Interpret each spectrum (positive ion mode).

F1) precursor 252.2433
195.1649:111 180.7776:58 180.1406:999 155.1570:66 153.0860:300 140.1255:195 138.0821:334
The ion is C15H30N3+. A better scan would help confirm this. Much of the strong signal is not assigned to this ion. Observed at 2745 s.

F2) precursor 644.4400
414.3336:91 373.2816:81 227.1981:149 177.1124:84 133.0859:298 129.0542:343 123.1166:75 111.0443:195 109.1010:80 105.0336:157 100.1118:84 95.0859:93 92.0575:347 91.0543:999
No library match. Formula: undetermined. Small ions: 123.1166 C9H15+, 109.1010 C8H13+, 100.1118 C6H14N+, 95.0859 C7H11+, 91.0543 C7H7+. Observed at 2741 s.

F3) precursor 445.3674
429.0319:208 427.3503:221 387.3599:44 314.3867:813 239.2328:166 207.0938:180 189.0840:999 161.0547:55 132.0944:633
Best ion formula, uncertain: C27H50NaO3+. This ion alone may not settle the call. Much of the strong signal is not assigned to this ion. Observed at 2741 s.

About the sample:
Source: Homo sapiens
MS platform: LTQ Orbitrap Velos
Study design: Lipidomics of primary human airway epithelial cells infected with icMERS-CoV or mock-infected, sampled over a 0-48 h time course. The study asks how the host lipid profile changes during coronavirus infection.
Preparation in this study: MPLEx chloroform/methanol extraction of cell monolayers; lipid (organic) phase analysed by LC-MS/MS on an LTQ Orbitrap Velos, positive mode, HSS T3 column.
Time: 36 h
Method: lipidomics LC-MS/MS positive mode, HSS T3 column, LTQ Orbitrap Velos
Treatment: mock infection
Material: primary human airway epithelial cells
Project: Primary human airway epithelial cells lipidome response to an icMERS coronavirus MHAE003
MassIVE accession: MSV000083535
